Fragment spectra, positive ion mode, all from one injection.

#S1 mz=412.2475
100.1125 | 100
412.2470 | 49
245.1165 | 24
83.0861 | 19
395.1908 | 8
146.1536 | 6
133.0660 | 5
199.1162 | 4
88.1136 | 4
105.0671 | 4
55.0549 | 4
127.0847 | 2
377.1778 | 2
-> Fragments with one fitting formula: 146.1536 C8H20NO+, 100.1125 C6H14N+, 83.0861 C6H11+. Retention time: 1.1 min.

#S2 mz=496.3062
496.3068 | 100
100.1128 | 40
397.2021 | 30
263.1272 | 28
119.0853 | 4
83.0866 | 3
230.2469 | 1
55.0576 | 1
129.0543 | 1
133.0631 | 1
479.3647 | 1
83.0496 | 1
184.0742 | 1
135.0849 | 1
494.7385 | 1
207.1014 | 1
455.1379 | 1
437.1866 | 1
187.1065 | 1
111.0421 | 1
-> Fragments with one fitting formula: 119.0853 C9H11+, 100.1128 C6H14N+, 83.0866 C6H11+. Tentative formulas, best first: C30H42NO5+ (77% of fragment height). Retention time: 1.1 min.

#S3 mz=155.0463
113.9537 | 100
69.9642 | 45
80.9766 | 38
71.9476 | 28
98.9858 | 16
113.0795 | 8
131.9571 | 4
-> Likely inorganic or metal-containing ion. Estimated probability 0.80. Retention time: 1.1 min.

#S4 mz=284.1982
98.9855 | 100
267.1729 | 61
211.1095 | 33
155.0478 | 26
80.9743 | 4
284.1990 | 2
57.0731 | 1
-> Mass differences fit NH3 to 267.1729. The ion is C12H31NO4P+. Class: Organic phosphoric acids and derivatives. Estimated probability 1.00. Retention time: 1.1 min.

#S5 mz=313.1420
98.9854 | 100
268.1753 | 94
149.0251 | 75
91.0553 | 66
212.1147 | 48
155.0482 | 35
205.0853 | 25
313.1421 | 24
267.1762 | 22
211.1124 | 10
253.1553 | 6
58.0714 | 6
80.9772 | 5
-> The ion is C19H21O4+. A better scan would help confirm this. Much of the strong signal is not assigned to this ion. Retention time: 1.1 min.

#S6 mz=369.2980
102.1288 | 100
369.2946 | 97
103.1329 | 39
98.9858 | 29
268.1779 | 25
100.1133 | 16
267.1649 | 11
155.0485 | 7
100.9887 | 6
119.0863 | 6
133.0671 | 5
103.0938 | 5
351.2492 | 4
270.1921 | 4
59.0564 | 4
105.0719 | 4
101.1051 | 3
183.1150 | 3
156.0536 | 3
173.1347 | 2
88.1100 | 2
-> Fragments with one fitting formula: 119.0863 C9H11+, 102.1288 C6H16N+, 100.1133 C6H14N+. Retention time: 1.1 min.

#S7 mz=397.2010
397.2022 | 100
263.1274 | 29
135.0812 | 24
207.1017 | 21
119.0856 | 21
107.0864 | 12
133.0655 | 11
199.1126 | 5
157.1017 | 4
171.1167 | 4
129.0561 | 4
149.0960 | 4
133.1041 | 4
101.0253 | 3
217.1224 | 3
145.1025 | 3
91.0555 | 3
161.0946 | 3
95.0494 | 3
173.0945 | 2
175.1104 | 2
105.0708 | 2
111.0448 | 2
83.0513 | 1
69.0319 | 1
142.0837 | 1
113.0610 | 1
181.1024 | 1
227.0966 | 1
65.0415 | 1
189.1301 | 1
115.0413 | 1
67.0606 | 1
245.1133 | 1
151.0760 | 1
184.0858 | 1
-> Best ion formula, uncertain: C24H29O5+. Estimated probability 0.58. Retention time: 1.1 min.
Chance of each structure for C24H30O6 [M+H-H2O]+: Dimethyldibenzylidene sorbitol, Cc1ccc(C2OC3COC(c4ccc(C)c(C)c4)OC3C(C(O)CO)O2)cc1C, p=0.10; Cc1cc(C)cc(C2OC3COC(c4cc(C)cc(C)c4)OC3C(C(O)CO)O2)c1, p=0.03; something else, p=0.87

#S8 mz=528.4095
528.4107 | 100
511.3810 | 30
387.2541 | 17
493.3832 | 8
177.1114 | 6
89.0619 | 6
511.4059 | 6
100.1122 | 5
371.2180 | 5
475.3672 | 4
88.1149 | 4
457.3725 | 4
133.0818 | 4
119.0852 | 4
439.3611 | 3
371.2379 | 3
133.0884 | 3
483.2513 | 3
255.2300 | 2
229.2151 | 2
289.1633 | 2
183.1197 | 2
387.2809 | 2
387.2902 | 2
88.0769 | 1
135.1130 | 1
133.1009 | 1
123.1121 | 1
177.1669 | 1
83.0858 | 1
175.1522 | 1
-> Best ion formula, uncertain: C26H58NO9+. A better scan would help confirm this. Retention time: 1.1 min.

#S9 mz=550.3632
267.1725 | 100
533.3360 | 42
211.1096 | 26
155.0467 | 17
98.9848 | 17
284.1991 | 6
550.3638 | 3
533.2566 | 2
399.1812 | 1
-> Mass differences fit NH3 to 533.3360. Best ion formula, uncertain: C24H58NO8P2+. This ion alone may not settle the call. Estimated probability 0.89. Retention time: 1.1 min.

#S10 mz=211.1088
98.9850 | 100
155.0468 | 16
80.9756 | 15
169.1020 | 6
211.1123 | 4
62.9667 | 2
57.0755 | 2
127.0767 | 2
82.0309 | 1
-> Mass differences fit C4H8 to 155.0468. [M+H]+ of C8H19O4P; a weak lead is Di-n-butyl phosphate, CCCCOP(=O)(O)OCCCC or something close to it. Class: Organic phosphoric acids and derivatives. Estimated probability 0.62. Retention time: 1.2 min.
Chance of each structure for C8H19O4P [M+H]+: Di-n-butyl phosphate, CCCCOP(=O)(O)OCCCC, p=0.47; bis(2-methylpropyl) hydrogen phosphate, CC(C)COP(=O)(O)OCC(C)C, p=0.09; something else, p=0.44

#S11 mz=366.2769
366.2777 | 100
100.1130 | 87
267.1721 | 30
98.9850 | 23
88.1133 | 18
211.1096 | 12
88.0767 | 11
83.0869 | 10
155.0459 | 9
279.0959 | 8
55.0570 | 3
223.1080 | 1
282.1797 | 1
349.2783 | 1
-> Best ion formula, uncertain: C18H41NO4P+. Class: Organic phosphoric acids and derivatives. Estimated probability 0.69. Retention time: 1.2 min.

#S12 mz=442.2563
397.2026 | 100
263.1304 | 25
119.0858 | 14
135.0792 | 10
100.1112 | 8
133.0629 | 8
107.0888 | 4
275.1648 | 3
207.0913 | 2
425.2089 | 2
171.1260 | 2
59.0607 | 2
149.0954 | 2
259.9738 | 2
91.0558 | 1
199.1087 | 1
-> Best ion formula, uncertain: C26H36NO5+. Estimated probability 0.56. Retention time: 1.2 min.

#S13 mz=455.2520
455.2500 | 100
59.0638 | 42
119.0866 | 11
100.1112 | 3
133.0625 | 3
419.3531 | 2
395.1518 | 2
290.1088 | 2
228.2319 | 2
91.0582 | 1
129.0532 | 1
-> Fragments with one fitting formula: 119.0866 C9H11+, 100.1112 C6H14N+. Retention time: 1.2 min.

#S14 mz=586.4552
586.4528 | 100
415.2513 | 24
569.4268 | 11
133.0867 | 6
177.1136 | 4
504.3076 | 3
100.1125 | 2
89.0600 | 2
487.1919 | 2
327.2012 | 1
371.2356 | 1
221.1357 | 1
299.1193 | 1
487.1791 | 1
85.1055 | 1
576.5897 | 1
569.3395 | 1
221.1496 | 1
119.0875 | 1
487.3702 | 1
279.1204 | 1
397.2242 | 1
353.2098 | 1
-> Best ion formula, uncertain: C29H64NO10+. A better scan would help confirm this. Retention time: 1.2 min.

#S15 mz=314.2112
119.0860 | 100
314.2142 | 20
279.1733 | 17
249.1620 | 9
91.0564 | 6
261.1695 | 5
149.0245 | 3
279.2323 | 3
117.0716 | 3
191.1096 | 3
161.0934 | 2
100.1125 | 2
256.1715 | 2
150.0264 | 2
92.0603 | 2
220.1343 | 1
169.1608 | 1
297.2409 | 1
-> Best ion formula, uncertain: C20H28NO2+. This spectrum alone may not be enough to confirm it. Estimated probability 0.55. Retention time: 1.3 min.

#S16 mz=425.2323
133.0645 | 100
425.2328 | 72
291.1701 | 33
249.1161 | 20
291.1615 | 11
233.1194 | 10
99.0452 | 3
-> Best ion formula, uncertain: C26H33O5+. A better scan would help confirm this. Estimated probability 0.68. Retention time: 1.3 min.

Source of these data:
Sample origin: Homo sapiens
Clinical group: healthy control
Method: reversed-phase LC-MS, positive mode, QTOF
Treatment: rest
Material: plasma
Project: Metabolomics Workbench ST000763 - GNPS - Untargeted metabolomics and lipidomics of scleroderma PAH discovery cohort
